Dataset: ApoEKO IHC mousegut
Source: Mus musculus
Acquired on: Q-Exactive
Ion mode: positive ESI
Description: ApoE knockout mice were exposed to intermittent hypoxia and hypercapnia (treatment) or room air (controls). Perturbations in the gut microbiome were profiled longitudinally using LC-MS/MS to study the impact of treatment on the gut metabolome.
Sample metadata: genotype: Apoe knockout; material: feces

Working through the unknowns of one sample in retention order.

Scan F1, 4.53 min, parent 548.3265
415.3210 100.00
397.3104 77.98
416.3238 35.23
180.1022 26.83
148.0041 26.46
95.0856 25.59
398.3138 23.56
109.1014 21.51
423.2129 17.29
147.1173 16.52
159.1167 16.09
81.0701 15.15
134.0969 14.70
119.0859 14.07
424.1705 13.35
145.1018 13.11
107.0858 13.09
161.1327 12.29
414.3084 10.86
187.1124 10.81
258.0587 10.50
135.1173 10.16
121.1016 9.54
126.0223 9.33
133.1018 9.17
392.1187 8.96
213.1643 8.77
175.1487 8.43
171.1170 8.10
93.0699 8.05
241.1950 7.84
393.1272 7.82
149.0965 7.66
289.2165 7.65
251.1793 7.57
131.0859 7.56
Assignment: Main product ions: 180.1022 C10H14NO2+, 159.1167 C12H15+, 147.1173 C11H15+, 109.1014 C8H13+, 95.0856 C7H11+, 81.0701 C6H9+. Ion formula C27H50NO8S+; adduct and structure open.

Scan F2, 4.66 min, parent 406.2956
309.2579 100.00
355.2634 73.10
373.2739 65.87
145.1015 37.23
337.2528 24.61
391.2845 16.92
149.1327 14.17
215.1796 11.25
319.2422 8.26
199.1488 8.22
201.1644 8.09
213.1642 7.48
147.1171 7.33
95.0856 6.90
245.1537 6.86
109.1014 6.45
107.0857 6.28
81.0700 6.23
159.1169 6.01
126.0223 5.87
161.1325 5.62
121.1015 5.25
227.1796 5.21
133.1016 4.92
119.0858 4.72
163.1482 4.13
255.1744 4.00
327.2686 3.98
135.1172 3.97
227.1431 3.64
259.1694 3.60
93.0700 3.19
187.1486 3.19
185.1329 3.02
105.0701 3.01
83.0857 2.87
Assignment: Assigned ions: 309.2579 C23H33+, 145.1015 C11H13+. Tentative composition C24H40NO4+.

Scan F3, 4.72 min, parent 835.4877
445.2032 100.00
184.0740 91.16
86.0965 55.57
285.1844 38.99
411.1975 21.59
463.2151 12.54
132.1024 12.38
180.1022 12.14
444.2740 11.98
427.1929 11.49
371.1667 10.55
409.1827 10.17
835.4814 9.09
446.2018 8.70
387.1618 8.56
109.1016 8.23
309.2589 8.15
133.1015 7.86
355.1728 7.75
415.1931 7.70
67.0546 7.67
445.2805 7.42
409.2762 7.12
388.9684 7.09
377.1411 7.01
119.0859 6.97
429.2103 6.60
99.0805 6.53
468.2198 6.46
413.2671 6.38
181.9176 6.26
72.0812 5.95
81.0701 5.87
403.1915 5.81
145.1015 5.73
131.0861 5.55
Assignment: Fragments with one fitting formula: 133.1015 C10H13+, 132.1024 C6H14NO2+, 109.1016 C8H13+, 86.0965 C5H12N+, 67.0546 C5H7+. Formula: undetermined. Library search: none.

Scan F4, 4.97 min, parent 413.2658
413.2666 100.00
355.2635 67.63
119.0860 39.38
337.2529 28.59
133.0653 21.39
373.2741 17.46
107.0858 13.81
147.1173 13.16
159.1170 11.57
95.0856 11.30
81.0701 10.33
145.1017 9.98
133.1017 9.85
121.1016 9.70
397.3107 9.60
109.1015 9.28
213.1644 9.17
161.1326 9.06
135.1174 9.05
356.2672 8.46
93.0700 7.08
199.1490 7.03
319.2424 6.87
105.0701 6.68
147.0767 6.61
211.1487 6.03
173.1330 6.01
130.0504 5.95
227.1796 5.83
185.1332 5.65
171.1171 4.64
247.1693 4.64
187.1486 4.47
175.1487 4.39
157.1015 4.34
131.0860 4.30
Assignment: Ion C24H38NaO4+, likely [M+Na]+ of C24H38O4; structure open. Class: Steroids and steroid derivatives.
Chance of each structure for C24H38O4 [M+Na]+: Apocholic acid, CC(CCC(=O)O)C1CCC2=C3CCC4CC(O)CCC4(C)C3CC(O)C21C 21% | 3a,7k-chenodeoxy-cholic-acid, CC(CCC(=O)O)C1CCC2C3C(=O)CC4CC(O)CCC4(C)C3CCC12C 19% | 6beta-Hydroxy-3-oxo-5beta-cholan-24-oic Acid, CC(CCC(=O)O)C1CCC2C3CC(O)C4CC(=O)CCC4(C)C3CCC12C 6% | 3beta-Hydroxy-11-oxo-5beta-cholan-24-oic Acid, CC(CCC(=O)O)C1CCC2C3CCC4CC(O)CCC4(C)C3C(=O)CC12C 6% | none of these 48%

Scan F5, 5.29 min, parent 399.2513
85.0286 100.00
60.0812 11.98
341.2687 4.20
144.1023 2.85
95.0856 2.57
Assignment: [M+H]+ of C18H39O7P, probably Tri(butoxyethyl)phosphate, CCCCOCCOP(=O)(OCCOCCCC)OCCOCCCC. Class: Organic phosphoric acids and derivatives. A better scan would help confirm this.
Chance of each structure for C18H39O7P [M+H]+: Tri(butoxyethyl)phosphate, CCCCOCCOP(=O)(OCCOCCCC)OCCOCCCC 88% | none of these 12%

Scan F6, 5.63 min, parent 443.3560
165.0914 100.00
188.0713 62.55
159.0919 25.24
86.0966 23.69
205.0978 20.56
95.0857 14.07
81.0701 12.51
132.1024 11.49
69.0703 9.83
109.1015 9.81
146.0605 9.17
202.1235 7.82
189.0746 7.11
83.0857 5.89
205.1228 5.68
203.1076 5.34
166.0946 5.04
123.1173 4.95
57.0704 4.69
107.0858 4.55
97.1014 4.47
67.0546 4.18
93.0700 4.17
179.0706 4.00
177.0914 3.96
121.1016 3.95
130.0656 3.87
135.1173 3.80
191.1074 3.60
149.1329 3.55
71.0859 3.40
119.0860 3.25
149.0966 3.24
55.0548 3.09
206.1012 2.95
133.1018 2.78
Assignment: Fragments with one fitting formula: 159.0919 C10H11N2+, 132.1024 C6H14NO2+, 95.0857 C7H11+, 86.0966 C5H12N+, 81.0701 C6H9+. Possible markers: 159.0919 (tryptophan immonium), 86.0966 (leucine or isoleucine immonium). Formula: undetermined. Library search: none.

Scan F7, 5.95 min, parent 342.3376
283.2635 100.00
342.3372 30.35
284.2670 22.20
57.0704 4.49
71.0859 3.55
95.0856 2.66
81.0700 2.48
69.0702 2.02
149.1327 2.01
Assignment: Precursor loses C3H9N to 283.2635. Fragment formulas: 283.2635 C18H35O2+, 57.0704 C4H9+. [M]+ of C21H44NO2; probably hexadecanoylcholine, CCCCCCCCCCCCCCCC(=O)OCC[N+](C)(C)C or a near isomer. Class: Organonitrogen compounds.
Chance of each structure for C21H44NO2 [M]+: hexadecanoylcholine, CCCCCCCCCCCCCCCC(=O)OCC[N+](C)(C)C 70% | none of these 30%

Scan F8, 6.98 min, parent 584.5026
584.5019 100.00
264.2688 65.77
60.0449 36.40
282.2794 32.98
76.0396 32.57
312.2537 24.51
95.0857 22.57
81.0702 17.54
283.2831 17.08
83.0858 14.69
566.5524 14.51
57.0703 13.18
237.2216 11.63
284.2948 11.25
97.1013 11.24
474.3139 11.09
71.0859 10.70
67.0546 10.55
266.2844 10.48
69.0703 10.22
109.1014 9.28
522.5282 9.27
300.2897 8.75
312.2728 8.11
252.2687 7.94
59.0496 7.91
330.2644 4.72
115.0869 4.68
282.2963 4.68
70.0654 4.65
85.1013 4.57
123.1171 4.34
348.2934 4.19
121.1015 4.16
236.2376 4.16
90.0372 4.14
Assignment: Tentative composition C36H67NNaO3+. Another ion of the same compound would help confirm this.

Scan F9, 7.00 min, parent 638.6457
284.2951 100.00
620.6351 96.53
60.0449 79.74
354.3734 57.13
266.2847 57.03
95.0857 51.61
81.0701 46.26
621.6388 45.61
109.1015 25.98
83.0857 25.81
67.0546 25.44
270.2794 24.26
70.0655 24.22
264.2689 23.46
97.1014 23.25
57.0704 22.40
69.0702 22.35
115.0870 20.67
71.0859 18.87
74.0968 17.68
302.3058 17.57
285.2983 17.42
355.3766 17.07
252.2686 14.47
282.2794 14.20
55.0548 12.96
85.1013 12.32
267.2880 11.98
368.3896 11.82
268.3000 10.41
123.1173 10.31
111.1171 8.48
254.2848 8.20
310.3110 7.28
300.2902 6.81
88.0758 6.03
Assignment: Precursor loses H2O to 620.6351. A weak lead: Cer 41:0;O2, C41H83NO3, [M+H]+.

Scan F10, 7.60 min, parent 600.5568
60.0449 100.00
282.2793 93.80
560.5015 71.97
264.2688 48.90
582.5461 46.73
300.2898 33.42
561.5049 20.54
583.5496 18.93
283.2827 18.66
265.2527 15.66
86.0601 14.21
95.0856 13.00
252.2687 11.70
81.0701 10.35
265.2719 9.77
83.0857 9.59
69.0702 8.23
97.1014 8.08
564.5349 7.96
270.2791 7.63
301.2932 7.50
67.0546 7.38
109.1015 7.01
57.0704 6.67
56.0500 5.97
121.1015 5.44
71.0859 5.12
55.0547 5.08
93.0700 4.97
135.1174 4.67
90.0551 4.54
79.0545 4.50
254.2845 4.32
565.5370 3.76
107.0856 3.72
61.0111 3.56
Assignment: Precursor loses H2O to 582.5461. Ion C36H74NO5+, likely [M+H]+ of C36H73NO5; structure open. A better scan would help confirm this.

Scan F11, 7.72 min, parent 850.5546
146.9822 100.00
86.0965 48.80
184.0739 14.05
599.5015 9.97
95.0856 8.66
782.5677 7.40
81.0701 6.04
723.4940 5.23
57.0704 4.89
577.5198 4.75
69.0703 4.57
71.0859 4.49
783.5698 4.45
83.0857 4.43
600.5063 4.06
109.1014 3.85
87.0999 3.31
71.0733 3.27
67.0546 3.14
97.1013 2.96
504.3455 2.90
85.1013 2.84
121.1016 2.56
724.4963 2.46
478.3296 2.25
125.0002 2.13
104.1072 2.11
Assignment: Fragments with one fitting formula: 95.0856 C7H11+, 86.0965 C5H12N+, 81.0701 C6H9+. Formula: undetermined. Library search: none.
